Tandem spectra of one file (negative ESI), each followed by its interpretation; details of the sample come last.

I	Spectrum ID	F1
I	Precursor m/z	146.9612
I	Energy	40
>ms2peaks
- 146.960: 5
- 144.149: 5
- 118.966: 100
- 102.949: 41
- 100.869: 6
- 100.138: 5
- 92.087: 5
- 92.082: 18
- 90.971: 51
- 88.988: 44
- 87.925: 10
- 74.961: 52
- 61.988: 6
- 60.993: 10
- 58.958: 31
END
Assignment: Likely inorganic or metal-containing ion. Estimated probability 0.80. The spectrum may be mixed. RT = 5.8 min

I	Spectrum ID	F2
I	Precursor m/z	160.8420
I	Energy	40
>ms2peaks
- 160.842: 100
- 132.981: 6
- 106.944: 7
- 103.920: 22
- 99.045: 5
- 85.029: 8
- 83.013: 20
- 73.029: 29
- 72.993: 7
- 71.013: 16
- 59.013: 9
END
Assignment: Likely inorganic or metal-containing ion. This scan alone may not settle the call. Estimated probability 0.78. RT = 5.8 min

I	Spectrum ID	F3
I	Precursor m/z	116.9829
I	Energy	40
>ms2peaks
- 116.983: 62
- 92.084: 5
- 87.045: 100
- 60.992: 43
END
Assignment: Ion formula C3HO5-; adduct and structure open. RT = 5.8 min

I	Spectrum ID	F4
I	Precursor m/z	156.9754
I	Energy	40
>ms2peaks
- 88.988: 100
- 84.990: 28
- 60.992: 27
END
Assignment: Reads as magnesium adduct ion (MgC5H2O3Na-). Estimated probability 0.51. RT = 5.8 min

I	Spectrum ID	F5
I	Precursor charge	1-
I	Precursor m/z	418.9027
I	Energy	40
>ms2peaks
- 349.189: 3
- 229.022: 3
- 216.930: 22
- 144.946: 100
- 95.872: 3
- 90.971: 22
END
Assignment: Likely inorganic or metal-containing ion. Estimated probability 0.80. RT = 5.8 min

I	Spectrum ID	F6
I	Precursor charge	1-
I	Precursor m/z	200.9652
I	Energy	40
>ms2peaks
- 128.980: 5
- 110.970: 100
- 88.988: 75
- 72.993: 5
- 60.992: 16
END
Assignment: Likely inorganic or metal-containing ion. Estimated probability 0.80. RT = 5.8 min

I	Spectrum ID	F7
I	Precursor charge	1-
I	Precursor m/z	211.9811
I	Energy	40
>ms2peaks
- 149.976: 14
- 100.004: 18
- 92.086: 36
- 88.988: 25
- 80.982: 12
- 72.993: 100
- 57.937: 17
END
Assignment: No confident formula. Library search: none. RT = 5.8 min

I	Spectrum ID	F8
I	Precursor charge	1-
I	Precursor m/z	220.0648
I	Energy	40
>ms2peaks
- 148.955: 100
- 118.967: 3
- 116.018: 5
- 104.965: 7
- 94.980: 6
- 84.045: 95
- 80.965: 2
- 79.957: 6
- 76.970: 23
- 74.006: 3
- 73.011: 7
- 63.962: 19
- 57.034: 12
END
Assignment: Likely formula C8H15NO4S ([M-H]-, ion C8H14NO4S-). Class: Carboxylic acids and derivatives. Estimated probability 0.93. RT = 5.8 min.
Chance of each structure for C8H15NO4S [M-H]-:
13% 2-acetamido-3-propylsulfinylpropanoic acid, CCCS(=O)CC(NC(C)=O)C(=O)O
3% N-Acetyl-S- (3-hydroxypropyl)-cysteine, CC(=O)NC(CSCCCO)C(=O)O
84% other
Peak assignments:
57.034 = C3H5O-
73.011 = C3H5S-
76.970 = CHO2S-
84.045 = C4H6NO-
94.980 = CH3O3S-
104.965 = C2HO3S-
116.018 = C4H6NOS-

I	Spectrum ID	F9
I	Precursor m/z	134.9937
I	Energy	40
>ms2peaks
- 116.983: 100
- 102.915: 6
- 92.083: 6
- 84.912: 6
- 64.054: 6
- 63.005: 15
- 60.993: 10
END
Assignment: Tentative composition C3H3O6-. Another ion of the same compound would help confirm this. Estimated probability 0.87. RT = 5.8 min.
Peak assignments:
60.993 = CHO3-
116.983 = C3HO5-

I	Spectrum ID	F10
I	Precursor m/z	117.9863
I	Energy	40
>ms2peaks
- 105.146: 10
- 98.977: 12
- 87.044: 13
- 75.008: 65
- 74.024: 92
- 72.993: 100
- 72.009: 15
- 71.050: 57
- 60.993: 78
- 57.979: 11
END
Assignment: Ion formula C3HO5-; adduct and structure open. What was isolated is the M+1 isotope of that ion. RT = 5.9 min

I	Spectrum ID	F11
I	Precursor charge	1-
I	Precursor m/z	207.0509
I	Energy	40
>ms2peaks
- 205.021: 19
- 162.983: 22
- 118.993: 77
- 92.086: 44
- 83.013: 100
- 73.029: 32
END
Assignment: Ion formula C7H11O7-; adduct and structure open. Much of the strong signal is not assigned to this ion. RT = 5.9 min

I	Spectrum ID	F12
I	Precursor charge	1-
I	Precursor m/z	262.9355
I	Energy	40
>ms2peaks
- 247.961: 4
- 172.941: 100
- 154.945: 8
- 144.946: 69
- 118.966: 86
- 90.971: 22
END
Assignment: Likely inorganic or metal-containing ion. Estimated probability 0.80. RT = 5.9 min

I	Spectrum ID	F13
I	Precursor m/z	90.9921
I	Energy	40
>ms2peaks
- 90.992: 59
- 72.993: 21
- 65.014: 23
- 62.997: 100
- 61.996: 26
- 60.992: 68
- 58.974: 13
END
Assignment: Neutral losses: CO to 62.997. No confident formula. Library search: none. The spectrum may be mixed. RT = 5.9 min

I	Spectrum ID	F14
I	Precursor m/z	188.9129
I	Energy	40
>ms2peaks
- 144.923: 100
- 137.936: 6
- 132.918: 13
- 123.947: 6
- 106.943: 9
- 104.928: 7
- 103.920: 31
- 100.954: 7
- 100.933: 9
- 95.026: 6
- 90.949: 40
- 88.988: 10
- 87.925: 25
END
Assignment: Likely inorganic or metal-containing ion. Estimated probability 0.80. RT = 5.9 min

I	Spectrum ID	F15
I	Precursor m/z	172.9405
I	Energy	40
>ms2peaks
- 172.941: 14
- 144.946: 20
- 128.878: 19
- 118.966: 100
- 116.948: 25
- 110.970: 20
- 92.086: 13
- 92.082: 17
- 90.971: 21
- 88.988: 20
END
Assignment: Likely inorganic or metal-containing ion. Estimated probability 0.80. RT = 5.9 min

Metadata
Sample origin: Canis lupus familiaris
Acquired on: Thermo Q Exactive Orbitrap
Sample: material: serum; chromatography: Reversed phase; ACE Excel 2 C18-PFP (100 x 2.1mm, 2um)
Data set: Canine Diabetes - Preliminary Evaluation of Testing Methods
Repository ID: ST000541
